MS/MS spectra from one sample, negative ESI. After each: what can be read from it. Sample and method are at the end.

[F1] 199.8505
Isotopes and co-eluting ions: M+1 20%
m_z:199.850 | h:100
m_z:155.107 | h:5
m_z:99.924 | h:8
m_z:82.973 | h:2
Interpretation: Likely inorganic or metal-containing ion. A better scan would help confirm this. (p = 0.78). RT 10.4 min. Collision energy 21.5.

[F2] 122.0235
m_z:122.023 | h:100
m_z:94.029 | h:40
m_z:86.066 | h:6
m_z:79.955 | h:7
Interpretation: Likely inorganic or metal-containing ion. A better scan would help confirm this. (p = 0.78). RT 10.4 min. Collision energy 21.5.

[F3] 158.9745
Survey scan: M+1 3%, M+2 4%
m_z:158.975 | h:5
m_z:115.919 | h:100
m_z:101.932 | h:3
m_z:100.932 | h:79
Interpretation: Likely inorganic or metal-containing ion. (p = 0.80). RT 10.4 min. Collision energy 21.5.

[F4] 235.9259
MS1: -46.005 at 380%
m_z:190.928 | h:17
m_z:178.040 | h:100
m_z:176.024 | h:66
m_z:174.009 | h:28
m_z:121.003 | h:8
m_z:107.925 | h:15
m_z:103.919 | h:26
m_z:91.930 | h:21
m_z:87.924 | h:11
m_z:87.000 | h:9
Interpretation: Likely inorganic or metal-containing ion. A better scan would help confirm this. (p = 0.78). RT 10.4 min. Collision energy 21.5.

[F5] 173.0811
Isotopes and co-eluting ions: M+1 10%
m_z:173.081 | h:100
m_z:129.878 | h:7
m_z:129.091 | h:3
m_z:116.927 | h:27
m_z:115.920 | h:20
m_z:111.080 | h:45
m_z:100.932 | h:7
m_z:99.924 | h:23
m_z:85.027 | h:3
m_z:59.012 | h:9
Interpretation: Likely inorganic or metal-containing ion. A better scan would help confirm this. (p = 0.78). RT 10.4 min. Collision energy 21.5.

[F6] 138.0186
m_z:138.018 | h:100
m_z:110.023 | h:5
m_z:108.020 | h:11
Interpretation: Likely inorganic or metal-containing ion. A better scan would help confirm this. (p = 0.78). RT 10.4 min. Collision energy 21.5.

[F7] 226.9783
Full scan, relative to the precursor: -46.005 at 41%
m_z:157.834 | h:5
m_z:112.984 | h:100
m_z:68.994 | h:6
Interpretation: Likely inorganic or metal-containing ion. A better scan would help confirm this. (p = 0.78). RT 10.4 min. Collision energy 21.5.

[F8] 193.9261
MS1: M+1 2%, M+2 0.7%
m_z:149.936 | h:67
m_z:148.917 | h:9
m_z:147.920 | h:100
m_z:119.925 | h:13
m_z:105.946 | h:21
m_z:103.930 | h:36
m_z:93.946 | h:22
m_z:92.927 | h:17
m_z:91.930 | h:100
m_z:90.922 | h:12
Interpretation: Likely inorganic or metal-containing ion. (p = 0.80). RT 10.4 min. Collision energy 21.5.

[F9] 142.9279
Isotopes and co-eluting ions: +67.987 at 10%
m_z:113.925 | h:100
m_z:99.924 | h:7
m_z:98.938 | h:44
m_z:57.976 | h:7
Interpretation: Likely inorganic or metal-containing ion. (p = 0.80). RT 10.4 min. Collision energy 21.5.

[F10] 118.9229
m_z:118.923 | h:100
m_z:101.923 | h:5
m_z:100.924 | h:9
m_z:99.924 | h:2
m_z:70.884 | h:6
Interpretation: Likely inorganic or metal-containing ion. (p = 0.80) The spectrum may be mixed. RT 10.4 min. Collision energy 21.5.

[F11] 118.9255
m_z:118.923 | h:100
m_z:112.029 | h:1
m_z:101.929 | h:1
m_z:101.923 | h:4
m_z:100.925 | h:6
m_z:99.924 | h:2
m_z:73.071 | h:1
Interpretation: Likely inorganic or metal-containing ion. (p = 0.80) The spectrum may be mixed. RT 10.4 min. Collision energy 21.5.

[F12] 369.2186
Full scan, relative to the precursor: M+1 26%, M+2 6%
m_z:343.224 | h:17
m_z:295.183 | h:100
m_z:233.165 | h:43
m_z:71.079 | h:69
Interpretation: Tentative composition C22H29N2O3-. A better scan would help confirm this. RT 10.4 min. Collision energy 21.5.

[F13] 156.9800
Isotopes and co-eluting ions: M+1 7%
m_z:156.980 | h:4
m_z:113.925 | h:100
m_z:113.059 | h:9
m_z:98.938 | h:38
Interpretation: Likely inorganic or metal-containing ion. (p = 0.80). RT 10.4 min. Collision energy 21.5.

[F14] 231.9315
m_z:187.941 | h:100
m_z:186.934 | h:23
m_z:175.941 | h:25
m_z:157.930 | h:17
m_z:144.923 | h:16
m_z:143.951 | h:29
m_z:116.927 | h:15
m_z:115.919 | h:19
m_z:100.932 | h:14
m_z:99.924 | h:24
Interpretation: Likely inorganic or metal-containing ion. (p = 0.80). RT 10.4 min. Collision energy 21.5.

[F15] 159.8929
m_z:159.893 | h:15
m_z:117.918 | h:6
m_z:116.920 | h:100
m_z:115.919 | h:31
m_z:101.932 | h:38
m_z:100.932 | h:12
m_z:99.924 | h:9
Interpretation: Likely inorganic or metal-containing ion. (p = 0.80) The spectrum may be mixed. RT 10.4 min. Collision energy 21.5.

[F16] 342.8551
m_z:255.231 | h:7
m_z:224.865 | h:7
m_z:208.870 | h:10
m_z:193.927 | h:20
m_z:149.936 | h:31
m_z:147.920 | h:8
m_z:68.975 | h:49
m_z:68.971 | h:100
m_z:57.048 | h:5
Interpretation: Likely inorganic or metal-containing ion. (p = 0.80). RT 10.4 min. Collision energy 21.5.

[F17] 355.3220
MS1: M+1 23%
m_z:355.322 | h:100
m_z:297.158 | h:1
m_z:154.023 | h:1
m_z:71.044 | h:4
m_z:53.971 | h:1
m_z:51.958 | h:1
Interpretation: Tentative composition C22H43O3-. RT 10.5 min. Collision energy 21.5.

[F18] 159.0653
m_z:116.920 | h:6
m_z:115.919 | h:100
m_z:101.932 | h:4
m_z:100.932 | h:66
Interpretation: Likely inorganic or metal-containing ion. (p = 0.80) The spectrum may be mixed. RT 10.5 min. Collision energy 21.5.

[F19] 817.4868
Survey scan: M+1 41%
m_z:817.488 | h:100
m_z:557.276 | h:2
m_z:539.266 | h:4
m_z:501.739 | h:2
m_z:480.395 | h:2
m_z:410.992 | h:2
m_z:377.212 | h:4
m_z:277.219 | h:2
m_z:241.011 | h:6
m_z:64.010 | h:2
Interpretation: Probably PI 33:3, C42H75O13P, as [M-H]-. RT 10.5 min. Collision energy 21.5.

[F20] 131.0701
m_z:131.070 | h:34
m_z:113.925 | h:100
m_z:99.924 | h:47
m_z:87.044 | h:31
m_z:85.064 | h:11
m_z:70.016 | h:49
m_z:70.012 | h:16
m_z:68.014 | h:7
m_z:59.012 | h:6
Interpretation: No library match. No formula scored well. The spectrum may be mixed. RT 10.5 min. Collision energy 21.5.

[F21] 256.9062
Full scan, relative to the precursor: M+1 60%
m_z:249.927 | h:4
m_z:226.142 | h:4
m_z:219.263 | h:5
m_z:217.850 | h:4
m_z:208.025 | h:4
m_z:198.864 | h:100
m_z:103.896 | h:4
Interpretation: Likely inorganic or metal-containing ion. (p = 0.65). RT 10.5 min. Collision energy 21.5.

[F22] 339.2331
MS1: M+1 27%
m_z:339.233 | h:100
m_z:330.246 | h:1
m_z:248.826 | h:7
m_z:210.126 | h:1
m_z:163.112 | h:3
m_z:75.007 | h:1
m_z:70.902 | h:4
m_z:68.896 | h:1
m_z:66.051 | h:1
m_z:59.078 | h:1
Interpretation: Composition C23H31O2-; not identified further. RT 10.5 min. Collision energy 21.5.

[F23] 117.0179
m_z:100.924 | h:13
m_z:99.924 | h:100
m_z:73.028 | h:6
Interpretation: Likely inorganic or metal-containing ion. (p = 0.80) The spectrum may be mixed. RT 10.5 min. Collision energy 21.5.

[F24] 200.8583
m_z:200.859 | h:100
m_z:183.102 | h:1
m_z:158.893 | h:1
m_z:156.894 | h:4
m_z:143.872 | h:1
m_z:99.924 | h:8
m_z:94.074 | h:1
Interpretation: Likely inorganic or metal-containing ion. (p = 0.80). RT 10.5 min. Collision energy 21.5.

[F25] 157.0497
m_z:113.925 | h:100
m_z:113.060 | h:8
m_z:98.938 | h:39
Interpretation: Likely inorganic or metal-containing ion. (p = 0.80) The spectrum may be mixed. RT 10.5 min. Collision energy 21.5.

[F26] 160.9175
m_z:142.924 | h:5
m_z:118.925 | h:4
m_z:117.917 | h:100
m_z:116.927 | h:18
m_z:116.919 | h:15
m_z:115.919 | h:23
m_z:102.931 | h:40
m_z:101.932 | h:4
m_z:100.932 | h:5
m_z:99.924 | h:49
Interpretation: Likely inorganic or metal-containing ion. (p = 0.80) The spectrum may be mixed. RT 10.5 min. Collision energy 21.5.

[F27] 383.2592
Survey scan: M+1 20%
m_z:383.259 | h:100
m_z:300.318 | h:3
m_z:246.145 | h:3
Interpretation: Tentative composition C25H35O3-. A better scan would help confirm this. RT 10.5 min. Collision energy 21.5.

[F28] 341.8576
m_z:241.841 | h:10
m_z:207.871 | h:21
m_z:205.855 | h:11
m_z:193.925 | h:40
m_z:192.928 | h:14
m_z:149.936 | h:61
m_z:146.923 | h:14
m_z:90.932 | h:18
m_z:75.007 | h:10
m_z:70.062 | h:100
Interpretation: Likely inorganic or metal-containing ion. (p = 0.80). RT 10.5 min. Collision energy 21.5.

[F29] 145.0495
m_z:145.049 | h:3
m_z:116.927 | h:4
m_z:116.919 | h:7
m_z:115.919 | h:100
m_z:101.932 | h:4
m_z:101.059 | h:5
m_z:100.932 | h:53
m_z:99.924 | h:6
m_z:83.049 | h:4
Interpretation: Likely inorganic or metal-containing ion. (p = 0.80) The spectrum may be mixed. RT 10.5 min. Collision energy 21.5.

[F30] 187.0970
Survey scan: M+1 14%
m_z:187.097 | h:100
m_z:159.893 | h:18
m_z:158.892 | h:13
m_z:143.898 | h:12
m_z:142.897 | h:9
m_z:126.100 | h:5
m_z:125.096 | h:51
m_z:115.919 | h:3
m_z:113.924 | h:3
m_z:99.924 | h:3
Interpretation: Tentative composition C9H15O4-. This spectrum alone may not be enough to confirm it. RT 10.5 min. Collision energy 21.5.

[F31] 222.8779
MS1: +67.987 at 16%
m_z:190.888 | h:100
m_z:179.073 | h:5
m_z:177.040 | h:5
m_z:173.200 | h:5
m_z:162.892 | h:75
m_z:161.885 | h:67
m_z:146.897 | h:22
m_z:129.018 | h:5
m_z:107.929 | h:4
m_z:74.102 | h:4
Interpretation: Likely inorganic or metal-containing ion. (p = 0.80). RT 10.5 min. Collision energy 21.5.

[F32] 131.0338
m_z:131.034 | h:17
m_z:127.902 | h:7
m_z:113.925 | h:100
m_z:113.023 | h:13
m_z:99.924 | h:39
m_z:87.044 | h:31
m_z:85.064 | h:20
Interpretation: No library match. No formula scored well. Precursor loses CO2 to 87.044. The spectrum may be mixed. RT 10.5 min. Collision energy 21.5.

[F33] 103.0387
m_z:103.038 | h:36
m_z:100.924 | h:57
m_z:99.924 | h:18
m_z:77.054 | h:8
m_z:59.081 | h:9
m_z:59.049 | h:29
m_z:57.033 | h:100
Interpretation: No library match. No formula scored well. Precursor loses CH2O2 to 57.033. The spectrum may be mixed. RT 10.5 min. Collision energy 21.5.

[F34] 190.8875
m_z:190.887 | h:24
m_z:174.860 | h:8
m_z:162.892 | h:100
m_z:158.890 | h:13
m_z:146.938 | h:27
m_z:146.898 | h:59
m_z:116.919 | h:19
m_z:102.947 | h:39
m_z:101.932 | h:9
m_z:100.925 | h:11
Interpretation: Likely inorganic or metal-containing ion. (p = 0.80) The spectrum may be mixed. RT 10.5 min. Collision energy 21.5.

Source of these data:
Organism or sample type: Solanum lycopersicum
Instrument: Thermo Q Exactive Plus Orbitrap
Study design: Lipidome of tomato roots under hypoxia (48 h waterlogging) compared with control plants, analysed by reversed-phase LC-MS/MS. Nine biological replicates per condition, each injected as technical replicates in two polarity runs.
This injection: treatment: hypoxia (48 h waterlogging); method: C30 reversed phase, negative mode; extract: isopropanol/chloroform/methanol lipid extraction; material: roots; strain: Moneymaker
Dataset: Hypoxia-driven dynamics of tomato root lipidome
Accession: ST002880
